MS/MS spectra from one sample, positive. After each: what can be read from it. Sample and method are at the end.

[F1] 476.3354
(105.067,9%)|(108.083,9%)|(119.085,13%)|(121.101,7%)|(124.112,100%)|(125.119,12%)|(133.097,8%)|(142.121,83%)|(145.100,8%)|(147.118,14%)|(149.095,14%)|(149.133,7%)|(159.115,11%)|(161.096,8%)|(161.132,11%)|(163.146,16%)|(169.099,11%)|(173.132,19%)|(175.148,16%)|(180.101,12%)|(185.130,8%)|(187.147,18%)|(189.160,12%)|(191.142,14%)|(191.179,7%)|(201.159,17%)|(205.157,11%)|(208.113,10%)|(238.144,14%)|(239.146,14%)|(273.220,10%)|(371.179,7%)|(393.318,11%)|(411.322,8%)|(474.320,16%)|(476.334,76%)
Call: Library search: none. No confident formula. Low-mass fragments fit 173.132 C13H17+, 149.133 C11H17+, 124.112 C8H14N+, 121.101 C9H13+. Eluted at 6.7 min.

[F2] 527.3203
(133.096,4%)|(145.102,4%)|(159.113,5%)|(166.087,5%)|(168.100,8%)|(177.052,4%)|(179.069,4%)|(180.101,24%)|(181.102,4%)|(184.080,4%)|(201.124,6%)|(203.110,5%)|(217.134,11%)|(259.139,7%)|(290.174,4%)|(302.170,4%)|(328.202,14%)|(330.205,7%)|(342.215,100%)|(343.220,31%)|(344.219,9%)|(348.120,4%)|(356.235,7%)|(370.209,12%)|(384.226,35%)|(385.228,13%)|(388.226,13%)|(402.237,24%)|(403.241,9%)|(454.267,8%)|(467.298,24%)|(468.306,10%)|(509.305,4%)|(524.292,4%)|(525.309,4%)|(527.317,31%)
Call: Ion C29H43N4O5+, likely [M+H]+ of C29H42N4O5; structure open. (p = 0.70). Eluted at 6.7 min.
Annotated peaks: m/z 159.113 C7H15N2O2+ | m/z 166.087 C9H12NO2+ | m/z 180.101 C10H14NO2+ | m/z 201.124 C9H17N2O3+ | m/z 217.134 C13H17N2O+ | m/z 259.139 C10H19N4O4+ | m/z 328.202 C19H26N3O2+ | m/z 330.205 C20H28NO3+ | m/z 342.215 C20H28N3O2+ | m/z 370.209 C21H28N3O3+ | m/z 384.226 C22H30N3O3+ | m/z 388.226 C26H30NO2+ | m/z 402.237 C22H32N3O4+ | m/z 454.267 C26H36N3O4+ (loss of C3H7NO) | m/z 467.298 C27H39N4O3+ (loss of C2H4O2)

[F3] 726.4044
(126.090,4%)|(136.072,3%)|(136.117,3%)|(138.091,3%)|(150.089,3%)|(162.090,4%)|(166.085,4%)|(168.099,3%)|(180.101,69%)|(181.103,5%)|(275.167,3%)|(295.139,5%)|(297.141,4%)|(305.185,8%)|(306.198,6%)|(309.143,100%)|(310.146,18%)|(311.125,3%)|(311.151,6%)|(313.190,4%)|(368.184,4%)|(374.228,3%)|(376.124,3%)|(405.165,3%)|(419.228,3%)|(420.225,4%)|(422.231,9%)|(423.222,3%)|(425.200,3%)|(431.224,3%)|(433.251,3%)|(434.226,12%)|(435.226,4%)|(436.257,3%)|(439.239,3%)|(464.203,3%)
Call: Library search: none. Formula candidates: C37H60NO13+, score 0.17. Eluted at 6.7 min.

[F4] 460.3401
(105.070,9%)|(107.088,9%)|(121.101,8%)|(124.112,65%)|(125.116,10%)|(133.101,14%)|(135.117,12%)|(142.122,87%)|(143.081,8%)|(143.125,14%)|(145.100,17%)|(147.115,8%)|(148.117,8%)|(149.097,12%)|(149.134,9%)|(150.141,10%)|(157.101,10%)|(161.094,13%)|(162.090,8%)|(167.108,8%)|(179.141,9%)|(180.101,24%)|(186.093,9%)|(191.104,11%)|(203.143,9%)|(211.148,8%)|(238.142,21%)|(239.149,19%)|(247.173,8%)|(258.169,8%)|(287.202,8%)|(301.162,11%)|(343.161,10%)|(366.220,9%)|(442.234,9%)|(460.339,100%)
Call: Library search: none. No confident formula. Low-mass fragments fit 157.101 C12H13+, 149.097 C10H13O+, 145.100 C11H13+, 135.117 C10H15+, 133.101 C10H13+, 124.112 C8H14N+, 121.101 C9H13+, 105.070 C8H9+. Eluted at 6.8 min.

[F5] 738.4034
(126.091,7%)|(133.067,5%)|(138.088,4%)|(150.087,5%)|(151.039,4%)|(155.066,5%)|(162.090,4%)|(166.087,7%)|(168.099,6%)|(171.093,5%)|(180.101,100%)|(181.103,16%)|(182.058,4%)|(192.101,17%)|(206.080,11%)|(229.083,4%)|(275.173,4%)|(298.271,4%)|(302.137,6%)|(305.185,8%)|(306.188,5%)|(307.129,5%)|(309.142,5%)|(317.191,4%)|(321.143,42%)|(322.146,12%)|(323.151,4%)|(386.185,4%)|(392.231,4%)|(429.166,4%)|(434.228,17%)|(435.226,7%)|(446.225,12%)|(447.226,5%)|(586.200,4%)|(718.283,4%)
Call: Ion formula probably C39H56N5O9+. (p = 0.66). Eluted at 6.8 min.
Annotated peaks: m/z 126.091 C7H12NO+ | m/z 150.087 C4H12N3O3+ | m/z 155.066 C3H11N2O5+ | m/z 166.087 C9H12NO2+ | m/z 180.101 C10H14NO2+ | m/z 192.101 C11H14NO2+ | m/z 206.080 C11H12NO3+ | m/z 305.185 C17H25N2O3+ | m/z 307.129 C15H19N2O5+ | m/z 317.191 C23H25O+ | m/z 321.143 C16H21N2O5+ | m/z 434.228 C22H32N3O6+

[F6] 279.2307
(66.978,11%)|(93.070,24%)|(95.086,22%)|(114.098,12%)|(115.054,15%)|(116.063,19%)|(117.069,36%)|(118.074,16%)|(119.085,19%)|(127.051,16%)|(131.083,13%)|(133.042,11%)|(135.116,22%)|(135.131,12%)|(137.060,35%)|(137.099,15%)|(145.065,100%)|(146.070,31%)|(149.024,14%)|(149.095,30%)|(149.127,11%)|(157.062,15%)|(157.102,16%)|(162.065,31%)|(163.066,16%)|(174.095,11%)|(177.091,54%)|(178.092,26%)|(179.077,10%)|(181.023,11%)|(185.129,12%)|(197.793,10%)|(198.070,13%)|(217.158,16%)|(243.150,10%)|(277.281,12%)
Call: Ion formula probably C16H32NaO2+. This ion alone may not settle the call. Eluted at 7.1 min.

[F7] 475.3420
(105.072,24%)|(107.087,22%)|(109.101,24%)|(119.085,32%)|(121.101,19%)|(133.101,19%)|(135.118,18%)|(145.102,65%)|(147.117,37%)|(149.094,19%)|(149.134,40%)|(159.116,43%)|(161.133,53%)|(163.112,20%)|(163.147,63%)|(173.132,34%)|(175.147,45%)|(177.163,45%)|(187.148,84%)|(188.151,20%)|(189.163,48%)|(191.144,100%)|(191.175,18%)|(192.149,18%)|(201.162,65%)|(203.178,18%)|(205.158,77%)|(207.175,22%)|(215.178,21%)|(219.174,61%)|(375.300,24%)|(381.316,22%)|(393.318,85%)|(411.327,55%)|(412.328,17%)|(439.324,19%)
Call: Ion C29H47O5+, likely [M+H]+ of C29H46O5; structure open. Likely class: Prenol lipids. (p = 0.89). Eluted at 7.2 min.
Annotated peaks: m/z 109.101 C8H13+ | m/z 119.085 C9H11+ | m/z 121.101 C9H13+ | m/z 133.101 C10H13+ | m/z 145.102 C11H13+ | m/z 147.117 C11H15+ | m/z 159.116 C12H15+ | m/z 161.133 C12H17+ | m/z 163.112 C11H15O+ | m/z 163.147 C12H19+ | m/z 173.132 C13H17+ | m/z 175.147 C13H19+ | m/z 177.163 C13H21+ | m/z 187.148 C14H19+ | m/z 189.163 C14H21+ | m/z 191.144 C13H19O+ | m/z 201.162 C15H21+ | m/z 203.178 C15H23+ | m/z 205.158 C14H21O+ | m/z 207.175 C14H23O+ | m/z 215.178 C16H23+ | m/z 219.174 C15H23O+ | m/z 381.316 C27H41O+ (loss of C2H6O4) | m/z 411.327 C28H43O2+ (loss of CH2O2 + H2O)

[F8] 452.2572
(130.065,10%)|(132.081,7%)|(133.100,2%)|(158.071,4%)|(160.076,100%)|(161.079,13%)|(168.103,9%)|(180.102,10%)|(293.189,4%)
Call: Ion formula probably C26H34N3O4+. (p = 0.81). Eluted at 7.2 min.
Annotated peaks: m/z 130.065 C9H8N+ | m/z 132.081 C9H10N+ | m/z 160.076 C10H10NO+ | m/z 180.102 C10H14NO2+ | m/z 293.189 C21H25O+

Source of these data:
Listed for the study as a whole: Homo sapiens, Rattus norvegicus
Instrument: maXis
Preparation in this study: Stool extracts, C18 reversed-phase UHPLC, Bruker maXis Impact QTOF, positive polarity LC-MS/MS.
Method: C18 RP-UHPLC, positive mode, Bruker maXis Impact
Material: stool
Data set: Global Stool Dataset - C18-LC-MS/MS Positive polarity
Tags: Stool
